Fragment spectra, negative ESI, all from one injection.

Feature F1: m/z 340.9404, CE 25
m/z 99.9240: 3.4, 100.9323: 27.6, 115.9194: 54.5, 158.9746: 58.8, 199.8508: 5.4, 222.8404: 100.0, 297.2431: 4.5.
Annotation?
Reads as inorganic or metal-containing ion. Confidence 0.80. Retention 1.1 min.

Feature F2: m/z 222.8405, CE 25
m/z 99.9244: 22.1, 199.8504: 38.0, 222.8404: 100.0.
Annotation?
Reads as inorganic or metal-containing ion. This scan alone may not settle the call. Confidence 0.74. Retention 1.0 min.

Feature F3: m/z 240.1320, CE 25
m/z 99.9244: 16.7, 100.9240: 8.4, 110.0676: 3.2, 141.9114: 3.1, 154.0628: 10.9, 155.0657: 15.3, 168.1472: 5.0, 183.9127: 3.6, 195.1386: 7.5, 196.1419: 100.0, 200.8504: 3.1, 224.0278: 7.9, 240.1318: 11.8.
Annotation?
Ion formula probably C13H19O4-. What was isolated is the M+1 isotope of that ion. Retention 1.0 min.

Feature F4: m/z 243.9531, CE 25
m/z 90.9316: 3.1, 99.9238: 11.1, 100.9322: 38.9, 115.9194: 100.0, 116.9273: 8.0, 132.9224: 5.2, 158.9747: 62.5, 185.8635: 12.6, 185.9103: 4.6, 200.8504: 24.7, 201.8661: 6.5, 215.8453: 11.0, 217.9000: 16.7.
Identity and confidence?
Reads as inorganic or metal-containing ion. Confidence 0.80. Retention 1.2 min.

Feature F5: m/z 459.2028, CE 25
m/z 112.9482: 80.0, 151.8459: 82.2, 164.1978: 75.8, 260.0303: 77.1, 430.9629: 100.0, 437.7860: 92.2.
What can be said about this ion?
Ion formula probably C25H31O8-. Some main peaks are unassigned, so the spectrum may be mixed. Retention 1.1 min.

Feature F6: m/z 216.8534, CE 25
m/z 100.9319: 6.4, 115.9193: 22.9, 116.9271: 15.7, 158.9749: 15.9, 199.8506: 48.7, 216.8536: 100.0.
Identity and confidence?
Reads as inorganic or metal-containing ion. Confidence 0.80. Retention 1.1 min.

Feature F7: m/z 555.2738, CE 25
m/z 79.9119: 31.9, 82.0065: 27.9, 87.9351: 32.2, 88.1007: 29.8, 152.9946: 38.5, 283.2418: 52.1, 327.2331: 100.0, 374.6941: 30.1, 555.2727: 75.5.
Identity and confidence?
The ion is C28H44O9P-. This scan alone may not settle the call. Retention 1.2 min.

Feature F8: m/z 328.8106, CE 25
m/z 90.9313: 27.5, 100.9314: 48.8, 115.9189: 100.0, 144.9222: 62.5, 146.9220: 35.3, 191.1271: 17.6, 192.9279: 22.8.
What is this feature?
Reads as inorganic or metal-containing ion. Confidence 0.80. Retention 1.2 min.

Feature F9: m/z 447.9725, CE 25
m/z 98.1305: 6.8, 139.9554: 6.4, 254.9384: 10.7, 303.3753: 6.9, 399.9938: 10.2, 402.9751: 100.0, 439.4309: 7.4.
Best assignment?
Reads as inorganic or metal-containing ion. Confidence 0.80. Retention 1.2 min.

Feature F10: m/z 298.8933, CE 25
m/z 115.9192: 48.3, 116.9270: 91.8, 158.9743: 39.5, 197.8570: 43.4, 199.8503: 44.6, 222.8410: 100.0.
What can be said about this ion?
Reads as inorganic or metal-containing ion. Confidence 0.80. The spectrum may be mixed. Retention 1.2 min.

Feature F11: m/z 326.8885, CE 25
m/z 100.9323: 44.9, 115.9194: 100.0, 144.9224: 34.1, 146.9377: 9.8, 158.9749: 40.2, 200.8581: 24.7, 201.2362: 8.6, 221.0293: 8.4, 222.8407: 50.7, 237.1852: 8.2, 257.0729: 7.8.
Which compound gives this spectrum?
Reads as inorganic or metal-containing ion. Confidence 0.80. Retention 1.2 min.

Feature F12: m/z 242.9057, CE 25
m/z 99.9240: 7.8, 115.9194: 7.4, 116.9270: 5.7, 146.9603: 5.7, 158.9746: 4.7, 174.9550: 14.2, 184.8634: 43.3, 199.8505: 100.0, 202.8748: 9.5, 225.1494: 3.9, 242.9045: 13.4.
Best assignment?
Reads as inorganic or metal-containing ion. Confidence 0.80. The spectrum may be mixed. Retention 1.1 min.

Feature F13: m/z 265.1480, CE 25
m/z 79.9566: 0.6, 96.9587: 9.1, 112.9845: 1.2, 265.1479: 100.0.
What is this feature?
The ion is C12H25O4S-. This scan alone may not settle the call. Retention 1.1 min.

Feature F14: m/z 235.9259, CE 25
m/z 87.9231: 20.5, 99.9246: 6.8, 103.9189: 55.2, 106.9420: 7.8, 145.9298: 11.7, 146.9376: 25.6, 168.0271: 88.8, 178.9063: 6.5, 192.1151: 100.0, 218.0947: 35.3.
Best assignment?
Reads as inorganic or metal-containing ion. This scan alone may not settle the call. Confidence 0.78. The spectrum may be mixed. Retention 1.0 min.

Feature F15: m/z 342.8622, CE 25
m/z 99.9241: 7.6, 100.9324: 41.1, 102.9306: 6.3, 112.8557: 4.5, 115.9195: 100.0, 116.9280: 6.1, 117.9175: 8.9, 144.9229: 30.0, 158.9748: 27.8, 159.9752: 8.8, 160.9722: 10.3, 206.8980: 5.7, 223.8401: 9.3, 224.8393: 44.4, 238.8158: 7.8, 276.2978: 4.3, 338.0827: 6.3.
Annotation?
Reads as inorganic or metal-containing ion. Confidence 0.80. Retention 1.1 min.

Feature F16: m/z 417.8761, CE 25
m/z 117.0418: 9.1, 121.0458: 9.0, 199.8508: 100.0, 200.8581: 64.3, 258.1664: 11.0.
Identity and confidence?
Reads as inorganic or metal-containing ion. Confidence 0.65. Retention 1.1 min.

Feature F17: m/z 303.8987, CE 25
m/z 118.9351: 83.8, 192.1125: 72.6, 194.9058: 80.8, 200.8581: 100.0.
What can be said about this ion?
Reads as inorganic or metal-containing ion. Confidence 0.65. Retention 1.2 min.

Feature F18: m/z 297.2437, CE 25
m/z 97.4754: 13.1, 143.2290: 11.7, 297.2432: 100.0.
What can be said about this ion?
The ion is C18H33O3-. This scan alone may not settle the call. Retention 1.2 min.

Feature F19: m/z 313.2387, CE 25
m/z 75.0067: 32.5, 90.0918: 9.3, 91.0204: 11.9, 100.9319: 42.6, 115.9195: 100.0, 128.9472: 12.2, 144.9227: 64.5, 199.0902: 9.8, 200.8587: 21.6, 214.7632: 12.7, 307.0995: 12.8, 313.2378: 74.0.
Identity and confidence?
Ion formula probably C18H33O4-. This scan alone may not settle the call. Some main peaks are unassigned, so the spectrum may be mixed. The spectrum may be mixed. Retention 1.2 min.

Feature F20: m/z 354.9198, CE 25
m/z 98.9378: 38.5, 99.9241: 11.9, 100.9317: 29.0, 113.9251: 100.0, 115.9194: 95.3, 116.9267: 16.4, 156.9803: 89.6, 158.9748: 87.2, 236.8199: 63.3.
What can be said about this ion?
Reads as inorganic or metal-containing ion. Confidence 0.80. Retention 1.1 min.

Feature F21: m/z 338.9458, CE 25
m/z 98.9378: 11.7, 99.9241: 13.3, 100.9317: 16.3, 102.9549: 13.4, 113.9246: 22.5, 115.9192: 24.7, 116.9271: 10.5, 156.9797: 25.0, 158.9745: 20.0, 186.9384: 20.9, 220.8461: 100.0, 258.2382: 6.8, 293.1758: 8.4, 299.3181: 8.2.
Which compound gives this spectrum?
Reads as inorganic or metal-containing ion. Confidence 0.80. Retention 1.0 min.

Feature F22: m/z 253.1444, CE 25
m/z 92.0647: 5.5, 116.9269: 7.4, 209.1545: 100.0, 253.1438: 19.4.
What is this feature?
Ion C14H21O4-, likely [M-H]- of C14H22O4; structure open. Confidence 0.83. Retention 1.0 min.
Fragment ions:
  209.1545: C13H21O2- (loss of CO2)
  253.1438: C14H21O4- (precursor)
Structure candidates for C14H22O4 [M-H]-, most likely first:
  C=C1C(=O)OC(CCCCCCCC)C1C(=O)O, p=0.32
  something else, p=0.68

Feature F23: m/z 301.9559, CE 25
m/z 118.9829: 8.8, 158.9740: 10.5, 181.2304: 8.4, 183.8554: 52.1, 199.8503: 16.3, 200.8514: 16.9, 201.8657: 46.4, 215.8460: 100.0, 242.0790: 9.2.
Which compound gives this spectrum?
Reads as inorganic or metal-containing ion. Confidence 0.80. Retention 1.1 min.

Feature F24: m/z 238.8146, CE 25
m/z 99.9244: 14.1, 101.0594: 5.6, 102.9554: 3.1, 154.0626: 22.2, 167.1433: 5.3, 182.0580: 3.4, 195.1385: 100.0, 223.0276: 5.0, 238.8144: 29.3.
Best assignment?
Reads as inorganic or metal-containing ion. This scan alone may not settle the call. Confidence 0.78. The spectrum may be mixed. Retention 1.0 min.

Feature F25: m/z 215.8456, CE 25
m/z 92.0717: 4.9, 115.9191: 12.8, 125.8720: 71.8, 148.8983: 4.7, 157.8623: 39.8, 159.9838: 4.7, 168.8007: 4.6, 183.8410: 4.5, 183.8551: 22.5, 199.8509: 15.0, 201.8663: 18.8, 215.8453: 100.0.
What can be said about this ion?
Reads as inorganic or metal-containing ion. Confidence 0.80. Retention 1.1 min.

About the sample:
Organism or sample type: Homo sapiens
Instrument: Thermo Q Exactive Orbitrap
Sample: blank injection
Run details: strain: RCC4; medium: DMEM with 10% fetal bovine serum; genotype: control shRNA (shNC); extract: methanol-chloroform lipid extraction; material: renal cancer cells; method: negative ion mode
Title: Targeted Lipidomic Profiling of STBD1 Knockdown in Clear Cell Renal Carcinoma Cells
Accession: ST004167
